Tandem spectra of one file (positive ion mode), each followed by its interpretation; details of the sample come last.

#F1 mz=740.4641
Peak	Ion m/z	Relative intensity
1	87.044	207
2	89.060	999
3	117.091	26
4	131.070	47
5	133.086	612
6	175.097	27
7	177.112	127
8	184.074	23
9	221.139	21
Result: Likely HO-PEG16-OH, OCCOCCOCCOCCOCCOCCOCCOCCOCCOCCOCCOCCOCCOCCOCCOCCO (C32H66O17, [M+NH4]+). Likely class: Organooxygen compounds. Estimated probability 0.84. tR 4.8 min.
Peak formulas, by exact mass: 177.112 C8H17O4+ (*CCOCCOCCOCCO) | 133.086 C6H13O3+ (*CCOCCOCCO) | 131.070 C6H11O3+ | 89.060 C4H9O2+ (*CCOCCO) | 87.044 C4H7O2+
Chance of each structure for C32H66O17 [M+NH4]+: 84% HO-PEG16-OH, OCCOCCOCCOCCOCCOCCOCCOCCOCCOCCOCCOCCOCCOCCOCCOCCO | 16% not listed

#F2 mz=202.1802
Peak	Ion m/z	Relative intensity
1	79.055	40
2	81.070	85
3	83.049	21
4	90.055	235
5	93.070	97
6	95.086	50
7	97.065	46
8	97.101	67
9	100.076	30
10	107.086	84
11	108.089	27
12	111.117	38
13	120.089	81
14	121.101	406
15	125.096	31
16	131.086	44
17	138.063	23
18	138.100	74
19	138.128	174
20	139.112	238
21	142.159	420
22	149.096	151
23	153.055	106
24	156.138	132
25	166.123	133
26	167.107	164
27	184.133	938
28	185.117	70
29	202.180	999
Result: C11H24NO2+; most likely C11H23NO2 as [M+H]+. No structure assigned. Estimated probability 0.97. tR 4.8 min.
Peak formulas, by exact mass: 202.180 precursor | 156.138 C9H18NO+ loss of C2H6O | 142.159 C9H20N+ loss of C2H4O2 | 139.112 C9H15O+ loss of C2H9NO | 138.128 C9H16N+ loss of C2H8O2 | 121.101 C9H13+ loss of C2H11NO2 | 111.117 C8H15+ loss of C3H9NO2 | 107.086 C8H11+ loss of C3H13NO2 | 97.101 C7H13+ loss of C4H11NO2 | 97.065 C6H9O+ loss of C5H15NO | 95.086 C7H11+ loss of C4H13NO2 | 93.070 C7H9+ loss of C4H15NO2 | 90.055 C3H8NO2+ loss of C8H16 | 81.070 C6H9+ loss of C5H15NO2 | 79.055 C6H7+ loss of C5H17NO2

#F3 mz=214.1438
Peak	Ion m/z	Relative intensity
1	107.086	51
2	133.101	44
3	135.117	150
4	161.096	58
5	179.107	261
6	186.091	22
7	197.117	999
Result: Likely Loliolide, CC1(C)CC(O)CC2(C)OC(=O)C=C12 (C11H16O3, [M+NH4]+). Estimated probability 0.77. tR 4.8 min.
Peak formulas, by exact mass: 197.117 C11H17O3+ loss of NH3 | 179.107 C11H15O2+ loss of H2O + NH3 | 161.096 C11H13O+ loss of 2 H2O + NH3 | 135.117 C10H15+ loss of CH5NO3 | 133.101 C10H13+ loss of CH7NO3 | 107.086 C8H11+ loss of C3H9NO3
Chance of each structure for C11H16O3 [M+NH4]+: 77% Loliolide, CC1(C)CC(O)CC2(C)OC(=O)C=C12 | 7% 8-hydroxy-5,5-dimethyl-4-oxatricyclo[5.2.1.02,6]decan-3-one, CC1(C)OC(=O)C2C3CC(O)C(C3)C21 | 16% not listed

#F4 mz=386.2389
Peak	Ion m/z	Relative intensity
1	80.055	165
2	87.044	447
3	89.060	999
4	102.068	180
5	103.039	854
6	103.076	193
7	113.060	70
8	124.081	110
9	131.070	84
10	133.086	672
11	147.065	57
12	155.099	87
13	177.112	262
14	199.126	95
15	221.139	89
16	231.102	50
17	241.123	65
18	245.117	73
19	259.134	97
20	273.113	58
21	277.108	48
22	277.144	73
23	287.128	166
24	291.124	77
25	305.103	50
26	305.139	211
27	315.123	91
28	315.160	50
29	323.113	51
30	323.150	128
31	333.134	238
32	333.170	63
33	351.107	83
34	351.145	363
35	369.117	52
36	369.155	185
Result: C16H36NO9+; most likely C16H32O9 as [M+NH4]+. No structure assigned. Estimated probability 0.75. tR 4.8 min.
Peak formulas, by exact mass: 221.139 C10H21O5+ loss of C6H15NO4 | 177.112 C8H17O4+ | 147.065 C6H11O4+ | 133.086 C6H13O3+ | 131.070 C6H11O3+ | 113.060 C6H9O2+ | 103.076 C5H11O2+ | 103.039 C4H7O3+ | 89.060 C4H9O2+ | 87.044 C4H7O2+

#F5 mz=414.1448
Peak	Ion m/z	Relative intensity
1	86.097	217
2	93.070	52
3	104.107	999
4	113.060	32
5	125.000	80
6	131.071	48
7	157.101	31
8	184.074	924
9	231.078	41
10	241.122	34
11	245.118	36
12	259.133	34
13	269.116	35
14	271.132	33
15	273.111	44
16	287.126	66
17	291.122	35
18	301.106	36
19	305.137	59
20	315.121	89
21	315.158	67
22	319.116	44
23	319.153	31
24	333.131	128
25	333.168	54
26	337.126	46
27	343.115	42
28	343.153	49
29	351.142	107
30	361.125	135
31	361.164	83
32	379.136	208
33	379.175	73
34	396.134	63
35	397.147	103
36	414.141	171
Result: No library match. Candidate ion formulas, none certain: C15H30NO8P2+ (score 0.17, explains 67%). Small ions: 104.107 C5H14NO+, 93.070 C7H9+, 86.097 C5H12N+. Commonly read as 104.107 (choline), though other structures fit. tR 4.9 min.

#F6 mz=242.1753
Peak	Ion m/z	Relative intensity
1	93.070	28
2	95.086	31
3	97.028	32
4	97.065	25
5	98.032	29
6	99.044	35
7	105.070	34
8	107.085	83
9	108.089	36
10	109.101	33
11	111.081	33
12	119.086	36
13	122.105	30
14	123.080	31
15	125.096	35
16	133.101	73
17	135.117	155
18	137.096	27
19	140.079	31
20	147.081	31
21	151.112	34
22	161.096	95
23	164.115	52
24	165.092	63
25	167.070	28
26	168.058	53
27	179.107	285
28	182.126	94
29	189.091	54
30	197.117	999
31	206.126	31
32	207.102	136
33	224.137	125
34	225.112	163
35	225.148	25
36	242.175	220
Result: Best ion formula, uncertain: C13H24NO3+. Estimated probability 0.88. tR 4.9 min.
Peak formulas, by exact mass: 242.175 precursor | 197.117 C11H17O3+ loss of C2H7N | 179.107 C11H15O2+ loss of C2H9NO | 165.092 C10H13O2+ loss of C3H11NO | 161.096 C11H13O+ loss of C2H11NO2 | 135.117 C10H15+ loss of C3H9NO3 | 133.101 C10H13+ loss of C3H11NO3 | 107.085 C8H11+ loss of C5H13NO3

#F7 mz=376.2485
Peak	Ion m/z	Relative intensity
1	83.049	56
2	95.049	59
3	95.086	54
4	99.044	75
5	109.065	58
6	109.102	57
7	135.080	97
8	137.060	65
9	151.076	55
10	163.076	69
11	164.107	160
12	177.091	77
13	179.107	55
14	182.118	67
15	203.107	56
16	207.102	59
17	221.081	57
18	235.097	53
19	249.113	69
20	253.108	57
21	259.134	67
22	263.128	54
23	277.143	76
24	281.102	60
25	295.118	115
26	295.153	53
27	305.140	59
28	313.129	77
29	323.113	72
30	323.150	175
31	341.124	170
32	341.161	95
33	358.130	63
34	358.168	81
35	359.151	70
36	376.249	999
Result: Best ion formula, uncertain: C22H34NO4+. Estimated probability 0.86. tR 5.0 min.
Peak formulas, by exact mass: 376.249 precursor | 277.143 C16H21O4+ loss of C6H13N | 263.128 C15H19O4+ loss of C7H15N | 249.113 C14H17O4+ loss of C8H17N | 235.097 C13H15O4+ loss of C9H19N | 221.081 C12H13O4+ loss of C10H21N | 207.102 C12H15O3+ loss of C10H19NO | 203.107 C13H15O2+ loss of C9H19NO2 | 182.118 C10H16NO2+ loss of C12H18O2 | 179.107 C11H15O2+ loss of C11H19NO2 | 177.091 C11H13O2+ loss of C11H21NO2 | 164.107 C10H14NO+ | 163.076 C10H11O2+ | 151.076 C9H11O2+ | 137.060 C8H9O2+ | 135.080 C9H11O+ | 109.102 C8H13+ | 109.065 C7H9O+ | 99.044 C5H7O2+ | 95.086 C7H11+ | 95.049 C6H7O+ | 83.049 C5H7O+

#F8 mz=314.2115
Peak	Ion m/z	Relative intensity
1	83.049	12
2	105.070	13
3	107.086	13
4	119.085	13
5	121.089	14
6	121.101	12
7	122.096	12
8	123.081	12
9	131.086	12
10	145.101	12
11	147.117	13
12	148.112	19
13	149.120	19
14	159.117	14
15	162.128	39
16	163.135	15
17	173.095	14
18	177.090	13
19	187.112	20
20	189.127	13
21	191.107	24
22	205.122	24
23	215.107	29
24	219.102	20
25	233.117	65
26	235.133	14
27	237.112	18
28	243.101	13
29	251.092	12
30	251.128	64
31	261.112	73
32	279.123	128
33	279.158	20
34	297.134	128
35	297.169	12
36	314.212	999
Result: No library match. No confident formula. Small ions: 162.128 C11H16N+, 159.117 C12H15+, 148.112 C10H14N+, 147.117 C11H15+, 145.101 C11H13+, 131.086 C10H11+, 123.081 C8H11O+, 122.096 C8H12N+, 121.101 C9H13+, 119.085 C9H11+, 107.086 C8H11+, 105.070 C8H9+, 83.049 C5H7O+. tR 5.0 min.

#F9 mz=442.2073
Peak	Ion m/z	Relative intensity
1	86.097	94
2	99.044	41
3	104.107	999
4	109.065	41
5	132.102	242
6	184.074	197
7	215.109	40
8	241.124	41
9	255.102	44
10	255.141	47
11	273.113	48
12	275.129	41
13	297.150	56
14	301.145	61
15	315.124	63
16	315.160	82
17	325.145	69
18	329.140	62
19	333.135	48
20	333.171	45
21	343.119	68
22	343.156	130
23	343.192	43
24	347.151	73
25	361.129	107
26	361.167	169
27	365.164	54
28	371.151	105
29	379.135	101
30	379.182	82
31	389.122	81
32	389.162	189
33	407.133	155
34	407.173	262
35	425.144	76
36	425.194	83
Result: Ion formula C21H32NO9+; adduct and structure open. A better scan would help confirm this. Estimated probability 0.97. tR 5.0 min.
Peak formulas, by exact mass: 361.129 C19H21O7+ loss of C2H11NO2 | 343.119 C19H19O6+ loss of C2H13NO3 | 325.145 C20H21O4+ loss of CH11NO5 | 315.160 C19H23O4+ loss of C2H9NO5 | 275.129 C16H19O4+ loss of C5H13NO5 | 184.074 C9H12O4+• | 109.065 C7H9O+ | 99.044 C5H7O2+

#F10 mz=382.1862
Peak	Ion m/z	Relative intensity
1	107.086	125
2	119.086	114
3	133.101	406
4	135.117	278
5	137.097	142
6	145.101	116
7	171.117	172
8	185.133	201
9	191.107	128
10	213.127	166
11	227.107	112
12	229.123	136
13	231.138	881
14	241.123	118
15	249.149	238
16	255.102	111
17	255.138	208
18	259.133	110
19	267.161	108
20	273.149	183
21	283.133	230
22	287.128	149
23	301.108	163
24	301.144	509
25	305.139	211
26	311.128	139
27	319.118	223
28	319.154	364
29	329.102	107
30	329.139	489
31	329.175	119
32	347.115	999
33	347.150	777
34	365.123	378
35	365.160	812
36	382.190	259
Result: C19H28NO7+; most likely C19H24O7 as [M+NH4]+. No structure assigned. Estimated probability 0.97. tR 5.0 min.
Peak formulas, by exact mass: 382.190 precursor | 365.160 C19H25O7+ loss of NH3 | 347.150 C19H23O6+ loss of H2O + NH3 | 329.139 C19H21O5+ loss of 2 H2O + NH3 | 319.154 C18H23O5+ loss of CH5NO2 | 319.118 C17H19O6+ loss of C2H9NO | 311.128 C19H19O4+ loss of H9NO3 | 305.139 C17H21O5+ loss of C2H7NO2 | 301.144 C18H21O4+ loss of CH7NO3 | 301.108 C17H17O5+ loss of C2H11NO2 | 287.128 C17H19O4+ loss of C2H9NO3 | 283.133 C18H19O3+ loss of CH9NO4 | 273.149 C17H21O3+ loss of C2H7NO4 | 259.133 C16H19O3+ loss of C3H9NO4 | 255.138 C17H19O2+ loss of C2H9NO5 | 255.102 C16H15O3+ loss of C3H13NO4 | 249.149 C15H21O3+ loss of C4H7NO4 | 241.123 C16H17O2+ loss of C3H11NO5 | 231.138 C15H19O2+ loss of C4H9NO5 | 229.123 C15H17O2+ loss of C4H11NO5 | 213.127 C15H17O+ loss of C4H11NO6 | 191.107 C12H15O2+ loss of C7H13NO5 | 185.133 C14H17+ loss of C5H11NO7 | 171.117 C13H15+ | 145.101 C11H13+ | 137.097 C9H13O+ | 135.117 C10H15+ | 133.101 C10H13+ | 119.086 C9H11+ | 107.086 C8H11+

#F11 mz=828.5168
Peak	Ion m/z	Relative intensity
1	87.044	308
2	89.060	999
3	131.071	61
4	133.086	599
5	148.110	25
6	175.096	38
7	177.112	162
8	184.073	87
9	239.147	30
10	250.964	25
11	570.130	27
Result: [M+NH4]+ of C36H74O19; best candidate, uncertain: OCCOCCOCCOCCOCCOCCOCCOCCOCCOCCOCCOCCOCCOCCOCCOCCOCCOCCO. Likely class: Organooxygen compounds. Estimated probability 0.70. tR 5.0 min.
Peak formulas, by exact mass: 177.112 C8H17O4+ | 133.086 C6H13O3+ | 131.071 C6H11O3+ | 89.060 C4H9O2+ | 87.044 C4H7O2+
Chance of each structure for C36H74O19 [M+NH4]+: 70% OCCOCCOCCOCCOCCOCCOCCOCCOCCOCCOCCOCCOCCOCCOCCOCCOCCOCCO | 30% not listed

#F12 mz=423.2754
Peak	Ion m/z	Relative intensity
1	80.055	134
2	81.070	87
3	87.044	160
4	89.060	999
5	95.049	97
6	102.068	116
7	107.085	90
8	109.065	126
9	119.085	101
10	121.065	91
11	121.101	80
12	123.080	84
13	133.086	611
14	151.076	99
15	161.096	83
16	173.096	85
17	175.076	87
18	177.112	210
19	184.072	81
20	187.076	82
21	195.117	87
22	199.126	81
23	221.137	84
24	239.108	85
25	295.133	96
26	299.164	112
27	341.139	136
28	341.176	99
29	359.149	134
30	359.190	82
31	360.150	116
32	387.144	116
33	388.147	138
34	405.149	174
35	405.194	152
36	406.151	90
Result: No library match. Candidate ion formulas, none certain: C24H39O6+ (score 0.14, explains 52%). Small ions: 151.076 C9H11O2+, 133.086 C6H13O3+, 123.080 C8H11O+, 121.101 C9H13+, 121.065 C8H9O+, 119.085 C9H11+, 109.065 C7H9O+, 107.085 C8H11+, 95.049 C6H7O+, 89.060 C4H9O2+, 87.044 C4H7O2+, 81.070 C6H9+. Commonly read as 133.086 (polyethylene glycol unit), 89.060 (polyethylene glycol unit), though other structures fit. tR 5.1 min.

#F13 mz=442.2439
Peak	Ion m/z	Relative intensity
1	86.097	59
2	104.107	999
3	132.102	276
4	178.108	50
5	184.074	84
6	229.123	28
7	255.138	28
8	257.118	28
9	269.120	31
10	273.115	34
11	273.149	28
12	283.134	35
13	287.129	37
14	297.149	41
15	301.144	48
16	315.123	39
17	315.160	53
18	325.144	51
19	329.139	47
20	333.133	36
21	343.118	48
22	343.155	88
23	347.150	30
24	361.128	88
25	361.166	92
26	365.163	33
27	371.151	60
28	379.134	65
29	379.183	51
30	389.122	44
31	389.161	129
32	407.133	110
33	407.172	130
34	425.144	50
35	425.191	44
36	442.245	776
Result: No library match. Candidate ion formulas, none certain: C22H36NO8+ (score 0.57, explains 57%). If C22H36NO8+: assigned ions: 361.166 C20H25O6+, 343.155 C20H23O5+, 329.139 C19H21O5+, 325.144 C20H21O4+, 315.160 C19H23O4+, 297.149 C19H21O3+, 178.108 C7H16NO4+. tR 5.1 min.

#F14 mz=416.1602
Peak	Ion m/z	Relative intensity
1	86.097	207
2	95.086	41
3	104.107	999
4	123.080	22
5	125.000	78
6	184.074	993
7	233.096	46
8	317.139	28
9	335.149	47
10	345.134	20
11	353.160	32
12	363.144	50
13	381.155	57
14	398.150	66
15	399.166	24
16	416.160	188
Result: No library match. Candidate ion formulas, none certain: C15H32NO8P2+ (score 0.09, explains 95%). Small ions: 104.107 C5H14NO+, 86.097 C5H12N+. Commonly read as 104.107 (choline), though other structures fit. tR 5.2 min.

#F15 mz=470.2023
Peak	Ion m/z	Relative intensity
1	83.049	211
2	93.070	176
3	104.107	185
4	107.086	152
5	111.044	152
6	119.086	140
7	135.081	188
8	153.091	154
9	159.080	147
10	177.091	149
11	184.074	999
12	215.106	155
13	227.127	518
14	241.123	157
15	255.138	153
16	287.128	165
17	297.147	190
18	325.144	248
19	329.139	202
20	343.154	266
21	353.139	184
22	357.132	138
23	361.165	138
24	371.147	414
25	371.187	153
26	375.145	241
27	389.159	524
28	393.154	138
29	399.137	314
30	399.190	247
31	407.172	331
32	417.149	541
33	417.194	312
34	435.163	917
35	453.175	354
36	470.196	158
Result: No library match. No confident formula. Mass differences fit NH3 to 453.175. Small ions: 153.091 C9H13O2+, 135.081 C9H11O+, 119.086 C9H11+, 111.044 C6H7O2+, 107.086 C8H11+, 104.107 C5H14NO+, 93.070 C7H9+, 83.049 C5H7O+. Commonly read as 104.107 (choline), though other structures fit. tR 5.2 min.

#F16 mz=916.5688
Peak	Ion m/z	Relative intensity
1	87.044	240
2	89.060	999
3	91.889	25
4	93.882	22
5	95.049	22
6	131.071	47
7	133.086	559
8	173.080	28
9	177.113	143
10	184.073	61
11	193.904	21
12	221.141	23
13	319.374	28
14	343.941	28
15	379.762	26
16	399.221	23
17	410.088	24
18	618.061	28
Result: Likely OCCOCCOCCOCCOCCOCCOCCOCCOCCOCCOCCOCCOCCOCCOCCOCCOCCOCCOCCOCCO (C40H82O21, [M+NH4]+). Estimated probability 0.76. tR 5.2 min.
Peak formulas, by exact mass: 177.113 C8H17O4+ (*CCOCCOCCOCCO) | 133.086 C6H13O3+ (*CCOCCOCCO) | 131.071 C6H11O3+ | 89.060 C4H9O2+ (*CCOCCO) | 87.044 C4H7O2+
Chance of each structure for C40H82O21 [M+NH4]+: 76% OCCOCCOCCOCCOCCOCCOCCOCCOCCOCCOCCOCCOCCOCCOCCOCCOCCOCCOCCOCCO | 24% not listed

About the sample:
Source given for the study: Ocean Environmental Samples
Acquired on: Q Exactive
Method: Q Exactive
Dataset: 220420 EcoHABMBARI0421 EnvMetabOrbi
